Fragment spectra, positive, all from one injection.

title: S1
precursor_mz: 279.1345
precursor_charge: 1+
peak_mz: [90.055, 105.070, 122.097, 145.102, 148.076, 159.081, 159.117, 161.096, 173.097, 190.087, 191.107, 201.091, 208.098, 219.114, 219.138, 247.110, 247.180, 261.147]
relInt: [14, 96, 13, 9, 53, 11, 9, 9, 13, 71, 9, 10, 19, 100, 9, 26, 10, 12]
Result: Likely formula C14H18N2O4 ([M+H]+, ion C14H19N2O4+). Elutes at 5.6 min.
Annotated peaks: 208.098 = C11H14NO3+ (loss of C3H5NO); 201.091 = C13H13O2+ (loss of CH6N2O2); 191.107 = C12H15O2+ (loss of C2H4N2O2); 190.087 = C11H12NO2+ (loss of C3H7NO2); 173.097 = C12H13O+; 161.096 = C11H13O+; 159.117 = C12H15+; 159.081 = C11H11O+; 148.076 = C9H10NO+; 145.102 = C11H13+; 122.097 = C8H12N+; 105.070 = C8H9+; 90.055 = C3H8NO2+

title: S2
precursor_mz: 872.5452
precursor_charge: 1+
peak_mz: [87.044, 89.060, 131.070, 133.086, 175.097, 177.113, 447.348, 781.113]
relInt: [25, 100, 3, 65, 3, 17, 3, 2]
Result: [M+NH4]+ of C38H78O20, probably OCCOCCOCCOCCOCCOCCOCCOCCOCCOCCOCCOCCOCCOCCOCCOCCOCCOCCOCCO. Likely class: Organooxygen compounds. Elutes at 5.3 min.
Candidates for C38H78O20 [M+NH4]+, with the chance of each: OCCOCCOCCOCCOCCOCCOCCOCCOCCOCCOCCOCCOCCOCCOCCOCCOCCOCCOCCO 0.73; something else 0.27
Annotated peaks: 177.113 = C8H17O4+; 133.086 = C6H13O3+; 89.060 = C4H9O2+; 87.044 = C4H7O2+

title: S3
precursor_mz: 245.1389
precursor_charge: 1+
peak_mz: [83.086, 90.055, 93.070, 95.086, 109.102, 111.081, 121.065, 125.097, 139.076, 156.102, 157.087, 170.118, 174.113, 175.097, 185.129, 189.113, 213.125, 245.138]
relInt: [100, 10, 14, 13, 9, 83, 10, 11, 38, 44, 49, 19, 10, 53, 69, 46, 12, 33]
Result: Likely formula C12H20O5 ([M+H]+, ion C12H21O5+). Elutes at 5.6 min.
Annotated peaks: 245.138 = C12H21O5+ precursor; 189.113 = C9H17O4+ (loss of C3H4O); 175.097 = C8H15O4+ (loss of C4H6O); 157.087 = C8H13O3+ (loss of C4H8O2); 139.076 = C8H11O2+; 125.097 = C8H13O+; 121.065 = C8H9O+; 111.081 = C7H11O+; 109.102 = C8H13+; 95.086 = C7H11+; 93.070 = C7H9+; 83.086 = C6H11+

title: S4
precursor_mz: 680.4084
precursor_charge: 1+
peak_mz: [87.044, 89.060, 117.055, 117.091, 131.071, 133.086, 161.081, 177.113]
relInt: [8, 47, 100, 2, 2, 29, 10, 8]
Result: Tentatively COC(=O)COCCOCCOCCOCCOCCOCCOCCOCCOCCOCCOCCOCCOCCO (C29H58O16, [M+NH4]+). Elutes at 5.4 min.
Candidates for C29H58O16 [M+NH4]+, with the chance of each: COC(=O)COCCOCCOCCOCCOCCOCCOCCOCCOCCOCCOCCOCCOCCO 0.69; O=C(O)CCOCCOCCOCCOCCOCCOCCOCCOCCOCCOCCOCCOCCOCCO 0.03; something else 0.28
Annotated peaks: 177.113 = C8H17O4+; 161.081 = C7H13O4+; 133.086 = C6H13O3+; 117.055 = C5H9O3+; 89.060 = C4H9O2+; 87.044 = C4H7O2+

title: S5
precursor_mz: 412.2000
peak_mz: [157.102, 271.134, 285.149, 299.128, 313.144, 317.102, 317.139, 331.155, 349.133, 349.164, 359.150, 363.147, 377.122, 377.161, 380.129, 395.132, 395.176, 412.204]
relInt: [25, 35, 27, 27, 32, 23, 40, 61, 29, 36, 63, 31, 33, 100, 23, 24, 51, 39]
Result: Low-mass fragments fit 157.102 C12H13+. Elutes at 5.4 min.

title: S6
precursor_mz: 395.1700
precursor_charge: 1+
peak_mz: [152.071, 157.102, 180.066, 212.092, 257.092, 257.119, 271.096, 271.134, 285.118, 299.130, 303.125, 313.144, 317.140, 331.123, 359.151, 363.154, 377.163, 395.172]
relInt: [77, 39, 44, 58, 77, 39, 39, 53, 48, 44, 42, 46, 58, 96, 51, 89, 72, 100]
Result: Likely formula C20H26O8 ([M+H]+, ion C20H27O8+). This scan alone may not settle the call. Elutes at 5.4 min.
Candidates for C20H26O8 [M+H]+, with the chance of each: Glaucarubolone, CC1=CC(=O)C(O)C2(C)C1CC1OC(=O)C(O)C3C(C)C(O)C4(O)OCC13C42 0.06; C=C1CC2OC(=O)C(C)C2C(CC(=O)O)(C(=O)OC)C1CCC(C)=CC(=O)O 0.05; something else 0.89
Annotated peaks: 395.172 = C20H27O8+ precursor; 359.151 = C20H23O6+ (loss of 2 H2O); 317.140 = C18H21O5+ (loss of C2H6O3); 313.144 = C19H21O4+ (loss of CH6O4); 271.134 = C17H19O3+; 157.102 = C12H13+

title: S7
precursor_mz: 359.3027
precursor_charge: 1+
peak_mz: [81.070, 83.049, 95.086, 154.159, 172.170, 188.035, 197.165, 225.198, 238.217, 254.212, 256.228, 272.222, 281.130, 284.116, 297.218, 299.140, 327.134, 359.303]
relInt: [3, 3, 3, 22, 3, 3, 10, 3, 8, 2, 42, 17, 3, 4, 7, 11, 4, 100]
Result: Best ion formula, uncertain: C18H39N4O3+. Another ion of the same compound would help confirm this. Elutes at 5.6 min.
Annotated peaks: 359.303 = C18H39N4O3+ precursor; 272.222 = C15H30NO3+ (loss of C3H9N3); 256.228 = C15H30NO2+; 254.212 = C15H28NO2+; 238.217 = C15H28NO+; 225.198 = C13H25N2O+; 197.165 = C11H21N2O+; 172.170 = C10H22NO+; 154.159 = C10H20N+; 95.086 = C7H11+; 83.049 = C5H7O+; 81.070 = C6H9+

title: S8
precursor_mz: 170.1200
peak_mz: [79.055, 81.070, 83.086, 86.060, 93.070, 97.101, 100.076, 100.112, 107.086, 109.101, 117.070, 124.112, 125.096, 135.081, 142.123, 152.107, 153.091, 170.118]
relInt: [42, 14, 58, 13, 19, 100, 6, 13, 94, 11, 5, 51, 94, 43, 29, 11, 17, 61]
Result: Likely formula C9H15NO2 ([M+H]+, ion C9H16NO2+). Elutes at 5.5 min.
Annotated peaks: 170.118 = C9H16NO2+ precursor; 153.091 = C9H13O2+ (loss of NH3); 152.107 = C9H14NO+ (loss of H2O); 142.123 = C8H16NO+ (loss of CO); 135.081 = C9H11O+ (loss of H2O + NH3); 125.096 = C8H13O+ (loss of CH3NO); 124.112 = C8H14N+ (loss of CH2O2); 117.070 = C9H9+ (loss of 2 H2O + NH3); 109.101 = C8H13+ (loss of CH3NO2); 107.086 = C8H11+ (loss of CH5NO2); 100.112 = C6H14N+ (loss of C3H2O2); 100.076 = C5H10NO+ (loss of C4H6O); 97.101 = C7H13+ (loss of C2H3NO2); 93.070 = C7H9+ (loss of C2H7NO2); 86.060 = C4H8NO+ (loss of C5H8O); 83.086 = C6H11+ (loss of C3H5NO2); 81.070 = C6H9+ (loss of C3H7NO2); 79.055 = C6H7+ (loss of C3H9NO2)

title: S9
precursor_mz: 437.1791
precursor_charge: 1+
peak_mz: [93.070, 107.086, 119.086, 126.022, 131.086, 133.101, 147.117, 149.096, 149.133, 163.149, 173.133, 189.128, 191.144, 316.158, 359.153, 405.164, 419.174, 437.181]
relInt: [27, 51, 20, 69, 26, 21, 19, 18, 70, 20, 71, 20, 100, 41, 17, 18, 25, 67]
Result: Low-mass fragments fit 173.133 C13H17+, 163.149 C12H19+, 149.133 C11H17+, 149.096 C10H13O+, 147.117 C11H15+, 133.101 C10H13+, 131.086 C10H11+, 119.086 C9H11+, 107.086 C8H11+, 93.070 C7H9+. Elutes at 5.6 min.

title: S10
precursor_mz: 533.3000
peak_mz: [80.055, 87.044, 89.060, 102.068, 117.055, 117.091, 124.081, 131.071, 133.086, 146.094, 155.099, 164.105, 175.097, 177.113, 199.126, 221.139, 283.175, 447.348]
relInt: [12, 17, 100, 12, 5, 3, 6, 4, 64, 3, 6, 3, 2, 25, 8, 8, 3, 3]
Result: Best ion formula, uncertain: C22H46NO13+. The selected precursor is its M+1 isotope peak. Elutes at 5.6 min.

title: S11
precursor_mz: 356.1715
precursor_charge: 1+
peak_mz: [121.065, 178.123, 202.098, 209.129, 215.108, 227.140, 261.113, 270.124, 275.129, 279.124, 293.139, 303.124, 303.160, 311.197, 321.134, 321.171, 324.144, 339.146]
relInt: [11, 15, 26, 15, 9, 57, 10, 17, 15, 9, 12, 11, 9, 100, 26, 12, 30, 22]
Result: The ion is C17H26NO7+. Elutes at 5.6 min.

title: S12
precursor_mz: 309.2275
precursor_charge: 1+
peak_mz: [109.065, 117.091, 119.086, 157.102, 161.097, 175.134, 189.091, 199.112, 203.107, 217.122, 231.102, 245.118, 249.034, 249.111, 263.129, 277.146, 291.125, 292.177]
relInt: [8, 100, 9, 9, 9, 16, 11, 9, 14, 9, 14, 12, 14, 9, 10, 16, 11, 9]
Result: Tentatively PPG (5), CC(O)COC(C)COC(C)COC(C)COC(C)CO or a related isomer (C15H32O6, [M+H]+). Elutes at 5.4 min.
Annotated peaks: 175.134 = C9H19O3+; 161.097 = C11H13O+; 157.102 = C12H13+; 119.086 = C9H11+; 117.091 = C6H13O2+; 109.065 = C7H9O+

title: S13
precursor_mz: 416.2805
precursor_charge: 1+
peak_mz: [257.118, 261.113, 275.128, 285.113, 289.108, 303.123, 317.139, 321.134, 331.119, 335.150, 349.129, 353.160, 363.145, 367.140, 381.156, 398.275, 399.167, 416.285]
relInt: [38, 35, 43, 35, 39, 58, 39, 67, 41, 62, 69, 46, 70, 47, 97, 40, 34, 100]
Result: Best ion formula, uncertain: C25H38NO4+. Much of the strong signal is not assigned to this ion. Elutes at 5.4 min.

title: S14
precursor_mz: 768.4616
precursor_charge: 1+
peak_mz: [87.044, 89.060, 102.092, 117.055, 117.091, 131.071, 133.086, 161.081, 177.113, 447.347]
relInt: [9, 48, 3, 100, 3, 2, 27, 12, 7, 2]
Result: Tentatively COC(=O)COCCOCCOCCOCCOCCOCCOCCOCCOCCOCCOCCOCCOCCOCCOCCO (C33H66O18, [M+NH4]+). Elutes at 5.6 min.
Candidates for C33H66O18 [M+NH4]+, with the chance of each: COC(=O)COCCOCCOCCOCCOCCOCCOCCOCCOCCOCCOCCOCCOCCOCCOCCO 0.52; O=C(O)CCOCCOCCOCCOCCOCCOCCOCCOCCOCCOCCOCCOCCOCCOCCOCCO 0.09; something else 0.39
Annotated peaks: 177.113 = C8H17O4+; 161.081 = C7H13O4+; 133.086 = C6H13O3+; 117.055 = C5H9O3+; 89.060 = C4H9O2+; 87.044 = C4H7O2+

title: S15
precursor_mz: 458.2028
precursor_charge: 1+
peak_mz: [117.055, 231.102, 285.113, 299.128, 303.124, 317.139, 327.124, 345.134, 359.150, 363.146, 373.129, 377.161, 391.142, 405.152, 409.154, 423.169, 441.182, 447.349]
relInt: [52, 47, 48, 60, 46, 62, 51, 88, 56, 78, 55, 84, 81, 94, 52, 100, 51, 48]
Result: Likely formula C21H28O10 ([M+NH4]+, ion C21H32NO10+). Elutes at 5.5 min.
Annotated peaks: 377.161 = C20H25O7+ (loss of CH7NO3); 373.129 = C20H21O7+ (loss of CH11NO3); 363.146 = C19H23O7+ (loss of C2H9NO3); 359.150 = C20H23O6+ (loss of CH9NO4); 345.134 = C19H21O6+; 327.124 = C19H19O5+; 317.139 = C18H21O5+; 299.128 = C18H19O4+; 231.102 = C14H15O3+; 117.055 = C5H9O3+

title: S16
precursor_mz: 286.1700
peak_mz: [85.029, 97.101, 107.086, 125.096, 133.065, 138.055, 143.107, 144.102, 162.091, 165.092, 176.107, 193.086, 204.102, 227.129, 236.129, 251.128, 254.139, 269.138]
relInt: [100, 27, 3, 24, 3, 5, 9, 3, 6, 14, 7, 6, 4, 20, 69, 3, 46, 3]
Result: Low-mass fragments fit 125.096 C8H13O+, 97.101 C7H13+, 85.029 C4H5O2+. Elutes at 5.3 min.

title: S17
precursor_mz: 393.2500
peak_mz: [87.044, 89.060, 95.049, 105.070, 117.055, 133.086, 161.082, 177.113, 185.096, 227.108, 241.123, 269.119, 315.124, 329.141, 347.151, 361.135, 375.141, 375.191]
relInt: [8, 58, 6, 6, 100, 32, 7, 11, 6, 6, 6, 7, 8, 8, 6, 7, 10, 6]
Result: Low-mass fragments fit 161.082 C7H13O4+, 133.086 C6H13O3+, 117.055 C5H9O3+, 105.070 C8H9+, 95.049 C6H7O+, 89.060 C4H9O2+, 87.044 C4H7O2+. Tentative formulas, best first: C19H37O8+ (score 0.29, explains 58%). Elutes at 5.6 min.

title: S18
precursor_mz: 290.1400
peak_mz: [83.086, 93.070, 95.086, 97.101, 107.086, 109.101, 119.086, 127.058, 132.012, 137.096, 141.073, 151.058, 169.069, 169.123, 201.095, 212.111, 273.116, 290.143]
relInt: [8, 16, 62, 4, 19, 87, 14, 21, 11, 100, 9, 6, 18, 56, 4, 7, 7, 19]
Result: Low-mass fragments fit 169.123 C10H17O2+, 137.096 C9H13O+, 119.086 C9H11+, 109.101 C8H13+, 107.086 C8H11+, 95.086 C7H11+, 93.070 C7H9+, 83.086 C6H11+. Tentative formulas, best first: C16H20NO4+ (score 0.32, explains 70%). Elutes at 5.6 min.

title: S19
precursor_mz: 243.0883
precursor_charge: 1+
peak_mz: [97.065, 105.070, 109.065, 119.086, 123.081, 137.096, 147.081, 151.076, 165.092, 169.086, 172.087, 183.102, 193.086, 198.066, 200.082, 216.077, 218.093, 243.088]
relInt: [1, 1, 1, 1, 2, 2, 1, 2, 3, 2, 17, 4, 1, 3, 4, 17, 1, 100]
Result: Likely lumichrome, Cc1cc2nc3[nH]c(=O)[nH]c(=O)c3nc2cc1C or a close isomer (C12H10N4O2, [M+H]+). Likely class: Pteridines and derivatives. Elutes at 5.3 min.
Annotated peaks: 243.088 = C12H11N4O2+ precursor; 216.077 = C11H10N3O2+ (loss of HCN); 200.082 = C11H10N3O+ (loss of HNCO); 198.066 = C11H8N3O+ (loss of CH3NO); 172.087 = C10H10N3+ (loss of C2HNO2); 147.081 = C10H11O+ (loss of C2N4O); 119.086 = C9H11+; 105.070 = C8H9+

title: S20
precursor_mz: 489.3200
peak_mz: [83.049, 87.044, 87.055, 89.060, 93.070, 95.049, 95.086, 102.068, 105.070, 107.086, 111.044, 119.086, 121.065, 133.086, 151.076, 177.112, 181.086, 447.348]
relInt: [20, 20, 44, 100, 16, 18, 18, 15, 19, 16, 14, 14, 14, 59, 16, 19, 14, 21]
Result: Low-mass fragments fit 151.076 C9H11O2+, 133.086 C6H13O3+, 121.065 C8H9O+, 119.086 C9H11+, 111.044 C6H7O2+, 107.086 C8H11+, 105.070 C8H9+, 95.086 C7H11+, 95.049 C6H7O+, 93.070 C7H9+, 89.060 C4H9O2+, 87.055 C3H7N2O+, 87.044 C4H7O2+, 83.049 C5H7O+. Elutes at 5.5 min.

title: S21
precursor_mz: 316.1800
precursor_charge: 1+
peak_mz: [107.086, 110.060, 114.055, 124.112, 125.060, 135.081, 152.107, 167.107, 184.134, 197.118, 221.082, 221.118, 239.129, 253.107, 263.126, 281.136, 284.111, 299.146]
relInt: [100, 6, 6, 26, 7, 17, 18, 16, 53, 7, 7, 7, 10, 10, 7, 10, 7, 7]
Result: Low-mass fragments fit 167.107 C10H15O2+, 152.107 C9H14NO+, 135.081 C9H11O+, 125.060 C7H9O2+, 124.112 C8H14N+, 114.055 C5H8NO2+, 110.060 C6H8NO+, 107.086 C8H11+. Elutes at 5.3 min.

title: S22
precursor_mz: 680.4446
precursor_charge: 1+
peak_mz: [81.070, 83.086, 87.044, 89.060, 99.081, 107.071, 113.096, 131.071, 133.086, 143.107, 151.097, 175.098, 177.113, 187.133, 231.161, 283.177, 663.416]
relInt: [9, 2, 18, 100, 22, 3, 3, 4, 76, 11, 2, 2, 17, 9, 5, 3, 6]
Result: Tentatively OCCOCCOCCOCCOCCOCCOCCCCOCCOCCOCCOCCOCCOCCOCCO or a related isomer (C30H62O15, [M+NH4]+). Elutes at 5.6 min.
Candidates for C30H62O15 [M+NH4]+, with the chance of each: CCOCCOCCOCCOCCOCCOCCOCCOCCOCCOCCOCCOCCOCCOCCO 0.30; OCCOCCOCCOCCOCCOCCOCCCCOCCOCCOCCOCCOCCOCCOCCO 0.17; something else 0.53
Annotated peaks: 663.416 = C30H63O15+ (loss of NH3); 231.161 = C12H23O4+; 187.133 = C10H19O3+; 177.113 = C8H17O4+; 143.107 = C8H15O2+; 133.086 = C6H13O3+; 131.071 = C6H11O3+; 99.081 = C6H11O+; 89.060 = C4H9O2+; 87.044 = C4H7O2+; 81.070 = C6H9+

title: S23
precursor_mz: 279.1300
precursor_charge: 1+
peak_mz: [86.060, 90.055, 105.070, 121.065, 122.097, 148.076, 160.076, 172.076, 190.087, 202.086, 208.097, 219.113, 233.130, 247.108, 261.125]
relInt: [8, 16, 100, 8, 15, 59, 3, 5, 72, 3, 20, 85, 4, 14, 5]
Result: Low-mass fragments fit 122.097 C8H12N+, 121.065 C8H9O+, 105.070 C8H9+, 90.055 C3H8NO2+, 86.060 C4H8NO+. Elutes at 5.5 min.

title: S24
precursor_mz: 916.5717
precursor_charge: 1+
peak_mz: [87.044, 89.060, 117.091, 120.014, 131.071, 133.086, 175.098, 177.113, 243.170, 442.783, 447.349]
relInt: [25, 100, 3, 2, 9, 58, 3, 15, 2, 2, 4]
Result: [M+NH4]+ of C40H82O21, probably OCCOCCOCCOCCOCCOCCOCCOCCOCCOCCOCCOCCOCCOCCOCCOCCOCCOCCOCCOCCO. Likely class: Organooxygen compounds. Elutes at 5.4 min.
Candidates for C40H82O21 [M+NH4]+, with the chance of each: OCCOCCOCCOCCOCCOCCOCCOCCOCCOCCOCCOCCOCCOCCOCCOCCOCCOCCOCCOCCO 0.77; something else 0.23
Annotated peaks: 177.113 = C8H17O4+; 133.086 = C6H13O3+; 131.071 = C6H11O3+; 89.060 = C4H9O2+; 87.044 = C4H7O2+

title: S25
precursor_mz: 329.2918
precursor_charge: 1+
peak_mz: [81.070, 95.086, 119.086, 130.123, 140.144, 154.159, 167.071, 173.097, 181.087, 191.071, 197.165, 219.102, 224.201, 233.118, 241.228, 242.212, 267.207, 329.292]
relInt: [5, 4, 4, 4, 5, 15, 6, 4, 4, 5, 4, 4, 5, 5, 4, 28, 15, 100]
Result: Low-mass fragments fit 154.159 C10H20N+, 140.144 C9H18N+, 130.123 C7H16NO+, 119.086 C9H11+, 95.086 C7H11+, 81.070 C6H9+. Elutes at 5.4 min.

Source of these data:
Source given for the study: environmental samples
Mass spectrometer: Q Exactive
Sample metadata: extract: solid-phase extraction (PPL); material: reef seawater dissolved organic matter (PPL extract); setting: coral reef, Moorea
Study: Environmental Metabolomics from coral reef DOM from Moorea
